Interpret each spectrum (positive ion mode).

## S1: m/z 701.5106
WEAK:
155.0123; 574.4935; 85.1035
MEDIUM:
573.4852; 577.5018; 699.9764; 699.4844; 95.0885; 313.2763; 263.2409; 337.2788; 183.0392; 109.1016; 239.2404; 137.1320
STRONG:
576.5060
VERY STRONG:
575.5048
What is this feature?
Tentatively 1-palmitoyl-2-linoleoyl-glycero-3-phosphoethanol, CCCCCC=CCC=CCCCCCCCC(=O)OC(COC(=O)CCCCCCCCCCCCCCC)COP(=O)(O)OCC or a related isomer (C39H73O8P, [M+H]+). Confidence 0.54. Retention 566 s.
Peak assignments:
109.1016: C8H13+
137.1320: C10H17+
313.2763: C19H37O3+
575.5048: C37H67O4+
577.5018: C33H70O5P+
Chance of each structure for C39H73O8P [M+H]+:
1-palmitoyl-2-linoleoyl-glycero-3-phosphoethanol, CCCCCC=CCC=CCCCCCCCC(=O)OC(COC(=O)CCCCCCCCCCCCCCC)COP(=O)(O)OCC (54%)
CCCCCC=CCC=CCCCCCCCC(=O)OCC(COP(=O)(O)OCC)OC(=O)CCCCCCCCCCCCCCC (13%)
CCCCCC=CCC=CCCCCCCCC(=O)OC(COC(=O)C(C)CCCCCCCCCCCCC)COP(=O)(O)OCC (3%)
none of these (30%)

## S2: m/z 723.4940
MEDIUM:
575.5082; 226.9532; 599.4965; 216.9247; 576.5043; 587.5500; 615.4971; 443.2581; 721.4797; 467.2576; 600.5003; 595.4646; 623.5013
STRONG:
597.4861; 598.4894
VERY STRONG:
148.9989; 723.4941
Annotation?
Tentatively CCCCCC=CCC=CCCCCCCCC(=O)OCC(COP(=O)(O)OCC)OC(=O)CCCCCCCCCCCCCCC or a related isomer (C39H73O8P, [M+Na]+). Confidence 0.53. Retention 784 s.
Peak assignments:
148.9989: C2H7NaO4P+
467.2576: C23H41NaO6P+
575.5082: C37H67O4+
723.4941: precursor
Chance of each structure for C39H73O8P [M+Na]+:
1-palmitoyl-2-linoleoyl-glycero-3-phosphoethanol, CCCCCC=CCC=CCCCCCCCC(=O)OC(COC(=O)CCCCCCCCCCCCCCC)COP(=O)(O)OCC (30%)
CCCCCC=CCC=CCCCCCCCC(=O)OCC(COP(=O)(O)OCC)OC(=O)CCCCCCCCCCCCCCC (20%)
CCCCCC=CCC=CCCCCCCCC(=O)OC(COC(=O)C(C)CCCCCCCCCCCCC)COP(=O)(O)OCC (4%)
none of these (46%)

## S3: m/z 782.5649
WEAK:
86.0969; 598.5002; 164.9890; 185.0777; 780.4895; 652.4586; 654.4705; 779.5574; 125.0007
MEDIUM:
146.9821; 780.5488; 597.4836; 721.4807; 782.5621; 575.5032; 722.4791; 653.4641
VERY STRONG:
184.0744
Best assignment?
Best ion formula, uncertain: C42H80NNaO8P+. The selected precursor is its M+2 isotope peak. Confidence 0.52. Retention 622 s.

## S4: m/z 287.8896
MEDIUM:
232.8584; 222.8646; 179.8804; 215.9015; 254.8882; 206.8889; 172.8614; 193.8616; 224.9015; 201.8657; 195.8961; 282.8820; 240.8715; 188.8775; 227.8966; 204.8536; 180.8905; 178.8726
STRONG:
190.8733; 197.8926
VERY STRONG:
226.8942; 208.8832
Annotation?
Reads as inorganic or metal-containing ion. Confidence 0.80. Retention 797 s.

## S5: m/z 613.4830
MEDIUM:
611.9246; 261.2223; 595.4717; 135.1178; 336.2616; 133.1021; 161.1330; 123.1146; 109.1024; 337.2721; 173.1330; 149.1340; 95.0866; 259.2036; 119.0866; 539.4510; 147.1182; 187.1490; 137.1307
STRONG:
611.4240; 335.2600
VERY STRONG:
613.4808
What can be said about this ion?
The ion is C39H65O5+. Confidence 0.99. Retention 607 s.
Peak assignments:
95.0866: C7H11+
109.1024: C8H13+
119.0866: C9H11+
133.1021: C10H13+
135.1178: C10H15+
147.1182: C11H15+
149.1340: C11H17+
161.1330: C12H17+
173.1330: C13H17+
187.1490: C14H19+
261.2223: C18H29O+
335.2600: C21H35O3+
539.4510: C36H59O3+
595.4717: C39H63O4+
613.4808: precursor

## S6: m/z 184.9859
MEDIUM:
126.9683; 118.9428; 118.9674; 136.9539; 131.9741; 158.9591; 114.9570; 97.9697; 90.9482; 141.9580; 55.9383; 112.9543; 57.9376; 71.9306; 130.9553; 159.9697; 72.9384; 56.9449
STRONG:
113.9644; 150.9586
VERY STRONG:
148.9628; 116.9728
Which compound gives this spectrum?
Reads as inorganic or metal-containing ion. Confidence 0.80. Retention 795 s.

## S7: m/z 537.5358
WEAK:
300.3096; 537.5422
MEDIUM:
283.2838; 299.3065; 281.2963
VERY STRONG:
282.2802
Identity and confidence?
Tentatively N-[2-(hexadecanoylamino)ethyl]hexadecanamide, CCCCCCCCCCCCCCCC(=O)NCCNC(=O)CCCCCCCCCCCCCCC or a related isomer (C34H68N2O2, [M+H]+). Confidence 0.68. Retention 716 s.
Peak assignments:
281.2963: C18H37N2+
282.2802: C18H36NO+
299.3065: C18H39N2O+
537.5422: precursor
Chance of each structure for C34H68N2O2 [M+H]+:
N-[2-(hexadecanoylamino)ethyl]hexadecanamide, CCCCCCCCCCCCCCCC(=O)NCCNC(=O)CCCCCCCCCCCCCCC (68%)
none of these (32%)

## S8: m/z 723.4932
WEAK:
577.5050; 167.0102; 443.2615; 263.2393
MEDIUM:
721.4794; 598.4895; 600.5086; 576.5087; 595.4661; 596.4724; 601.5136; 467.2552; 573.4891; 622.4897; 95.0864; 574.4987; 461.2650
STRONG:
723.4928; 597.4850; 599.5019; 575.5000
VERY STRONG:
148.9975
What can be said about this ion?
Tentatively CCCCCC=CCC=CCCCCCCCC(=O)OCC(COP(=O)(O)OCC)OC(=O)CCCCCCCCCCCCCCC or a related isomer (C39H73O8P, [M+Na]+). Confidence 0.52. Retention 600 s.
Peak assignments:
95.0864: C7H11+
148.9975: C2H7NaO4P+
263.2393: C18H31O+
461.2650: C21H43NaO7P+
467.2552: C23H41NaO6P+
599.5019: C37H68NaO4+
723.4928: precursor
Chance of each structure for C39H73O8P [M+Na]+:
1-palmitoyl-2-linoleoyl-glycero-3-phosphoethanol, CCCCCC=CCC=CCCCCCCCC(=O)OC(COC(=O)CCCCCCCCCCCCCCC)COP(=O)(O)OCC (30%)
CCCCCC=CCC=CCCCCCCCC(=O)OCC(COP(=O)(O)OCC)OC(=O)CCCCCCCCCCCCCCC (20%)
CCCCCC=CCC=CCCCCCCCC(=O)OC(COC(=O)C(C)CCCCCCCCCCCCC)COP(=O)(O)OCC (4%)
none of these (46%)

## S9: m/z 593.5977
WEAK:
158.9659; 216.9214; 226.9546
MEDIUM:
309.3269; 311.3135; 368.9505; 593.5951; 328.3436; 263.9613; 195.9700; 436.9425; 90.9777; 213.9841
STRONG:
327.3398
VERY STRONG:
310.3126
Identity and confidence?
Tentatively CCCCCCCCCCCCCCCCCC(=O)NCCNC(=O)CCCCCCCCCCCCCCCCC or a related isomer (C38H76N2O2, [M+H]+). This scan alone may not settle the call. Confidence 0.70. Retention 711 s.
Peak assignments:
309.3269: C20H41N2+
310.3126: C20H40NO+
327.3398: C20H43N2O+
593.5951: precursor
Chance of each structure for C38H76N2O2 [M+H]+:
CCCCCCCCCCCCCCCCCC(=O)NCCNC(=O)CCCCCCCCCCCCCCCCC (70%)
none of these (30%)

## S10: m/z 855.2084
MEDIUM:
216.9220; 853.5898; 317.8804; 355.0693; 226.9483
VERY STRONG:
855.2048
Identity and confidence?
Reads as siloxane background ion. This scan alone may not settle the call. Confidence 0.93. Retention 654 s.

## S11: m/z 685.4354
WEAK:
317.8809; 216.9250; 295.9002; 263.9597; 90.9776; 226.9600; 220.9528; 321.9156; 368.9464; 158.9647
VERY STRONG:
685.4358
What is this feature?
The ion is C42H63NaO4P+. This ion alone may not settle the call. Retention 703 s.

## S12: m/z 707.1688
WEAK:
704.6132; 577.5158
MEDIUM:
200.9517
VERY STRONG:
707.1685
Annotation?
Reads as siloxane background ion. This scan alone may not settle the call. Confidence 0.93. Retention 600 s.

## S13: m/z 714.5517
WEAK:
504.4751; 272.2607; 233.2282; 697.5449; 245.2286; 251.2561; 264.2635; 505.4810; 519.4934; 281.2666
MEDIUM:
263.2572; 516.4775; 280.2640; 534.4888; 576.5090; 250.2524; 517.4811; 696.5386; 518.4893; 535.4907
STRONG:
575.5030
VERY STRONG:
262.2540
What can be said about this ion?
A weak lead: HexCer 34:2;O3, C40H75NO9, [M+H]+. Confidence 0.54. Retention 594 s.
Peak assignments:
250.2524: C17H32N+
262.2540: C18H32N+
272.2607: C16H34NO2+
280.2640: C18H34NO+
534.4888: C34H64NO3+
575.5030: C37H67O4+

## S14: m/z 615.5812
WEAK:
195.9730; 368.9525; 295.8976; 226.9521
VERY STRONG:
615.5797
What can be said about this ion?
Reads as inorganic or metal-containing ion. This scan alone may not settle the call. Confidence 0.78. Retention 709 s.

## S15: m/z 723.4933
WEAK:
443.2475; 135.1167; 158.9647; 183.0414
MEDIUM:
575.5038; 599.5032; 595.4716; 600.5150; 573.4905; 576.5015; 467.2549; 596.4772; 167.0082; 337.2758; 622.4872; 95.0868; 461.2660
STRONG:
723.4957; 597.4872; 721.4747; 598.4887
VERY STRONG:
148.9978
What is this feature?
Tentatively CCCCCC=CCC=CCCCCCCCC(=O)OCC(COP(=O)(O)OCC)OC(=O)CCCCCCCCCCCCCCC or a related isomer (C39H73O8P, [M+Na]+). Confidence 0.52. Retention 632 s.
Peak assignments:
95.0868: C7H11+
135.1167: C10H15+
148.9978: C2H7NaO4P+
167.0082: C2H9NaO5P+
337.2758: C21H37O3+
467.2549: C23H41NaO6P+
599.5032: C37H68NaO4+
723.4957: precursor
Chance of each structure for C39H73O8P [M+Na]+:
1-palmitoyl-2-linoleoyl-glycero-3-phosphoethanol, CCCCCC=CCC=CCCCCCCCC(=O)OC(COC(=O)CCCCCCCCCCCCCCC)COP(=O)(O)OCC (30%)
CCCCCC=CCC=CCCCCCCCC(=O)OCC(COP(=O)(O)OCC)OC(=O)CCCCCCCCCCCCCCC (20%)
CCCCCC=CCC=CCCCCCCCC(=O)OC(COC(=O)C(C)CCCCCCCCCCCCC)COP(=O)(O)OCC (4%)
none of these (46%)

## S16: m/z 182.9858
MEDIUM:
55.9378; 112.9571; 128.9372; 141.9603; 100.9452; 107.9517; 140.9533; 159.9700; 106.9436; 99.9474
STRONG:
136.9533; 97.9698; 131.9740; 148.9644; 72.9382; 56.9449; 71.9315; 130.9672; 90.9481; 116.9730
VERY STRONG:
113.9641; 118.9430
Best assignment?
Reads as inorganic or metal-containing ion. Confidence 0.80. Retention 806 s.

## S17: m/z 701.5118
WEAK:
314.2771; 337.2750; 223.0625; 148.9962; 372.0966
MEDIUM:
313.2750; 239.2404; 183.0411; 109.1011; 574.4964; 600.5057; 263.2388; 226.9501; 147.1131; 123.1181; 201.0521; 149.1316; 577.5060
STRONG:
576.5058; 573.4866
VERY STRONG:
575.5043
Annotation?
Tentatively 1-palmitoyl-2-linoleoyl-glycero-3-phosphoethanol, CCCCCC=CCC=CCCCCCCCC(=O)OC(COC(=O)CCCCCCCCCCCCCCC)COP(=O)(O)OCC or a related isomer (C39H73O8P, [M+H]+). Class: Glycerophospholipids. Confidence 0.55. Retention 599 s.
Peak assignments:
109.1011: C8H13+
123.1181: C9H15+
201.0521: C5H14O6P+
223.0625: C11H11O5+
263.2388: C18H31O+
313.2750: C19H37O3+
337.2750: C21H37O3+
573.4866: C37H65O4+
575.5043: C37H67O4+
Chance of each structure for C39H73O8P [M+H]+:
1-palmitoyl-2-linoleoyl-glycero-3-phosphoethanol, CCCCCC=CCC=CCCCCCCCC(=O)OC(COC(=O)CCCCCCCCCCCCCCC)COP(=O)(O)OCC (55%)
CCCCCC=CCC=CCCCCCCCC(=O)OCC(COP(=O)(O)OCC)OC(=O)CCCCCCCCCCCCCCC (13%)
CCCCCC=CCC=CCCCCCCCC(=O)OC(COC(=O)C(C)CCCCCCCCCCCCC)COP(=O)(O)OCC (3%)
none of these (29%)

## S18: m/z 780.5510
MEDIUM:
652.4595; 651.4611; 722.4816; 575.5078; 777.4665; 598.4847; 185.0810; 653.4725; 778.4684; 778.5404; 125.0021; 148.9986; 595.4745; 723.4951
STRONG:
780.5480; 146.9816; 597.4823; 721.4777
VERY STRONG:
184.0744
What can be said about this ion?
Best ion formula, uncertain: C42H80NNaO8P+. Confidence 0.62. Retention 615 s.
Peak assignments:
146.9816: C2H5NaO4P+
148.9986: C2H7NaO4P+
185.0810: C9H13O4+
721.4777: C39H71NaO8P+
723.4951: C39H73NaO8P+
780.5480: precursor

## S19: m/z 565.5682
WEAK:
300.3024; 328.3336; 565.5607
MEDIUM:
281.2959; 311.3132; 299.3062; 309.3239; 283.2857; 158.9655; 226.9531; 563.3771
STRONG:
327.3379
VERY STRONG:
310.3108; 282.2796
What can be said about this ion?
Tentatively N-[2-(hexadecanoylamino)ethyl]octadecanamide, CCCCCCCCCCCCCCCCCC(=O)NCCNC(=O)CCCCCCCCCCCCCCC or a related isomer (C36H72N2O2, [M+H]+). Confidence 0.63. Retention 785 s.
Peak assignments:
281.2959: C18H37N2+
282.2796: C18H36NO+
299.3062: C18H39N2O+
310.3108: C20H40NO+
327.3379: C20H43N2O+
Chance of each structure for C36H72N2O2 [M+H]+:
N-[2-(hexadecanoylamino)ethyl]octadecanamide, CCCCCCCCCCCCCCCCCC(=O)NCCNC(=O)CCCCCCCCCCCCCCC (63%)
none of these (37%)

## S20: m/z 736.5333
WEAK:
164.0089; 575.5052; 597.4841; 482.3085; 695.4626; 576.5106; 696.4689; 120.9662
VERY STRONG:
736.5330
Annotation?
A weak lead: HexCer 34:2;O3, C40H75NO9, [M+Na]+. This ion alone may not settle the call. Confidence 0.83. Retention 594 s.
Peak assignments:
164.0089: C6H5NaO4+•
482.3085: C24H45NNaO7+
597.4841: C37H66NaO4+
736.5330: precursor

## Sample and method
Source given for the study: food metagenome
Acquired on: maXis
Sample metadata: material: tomato; extract: ethanol; method: C18 reversed-phase UHPLC, maXis Impact, positive mode
Title: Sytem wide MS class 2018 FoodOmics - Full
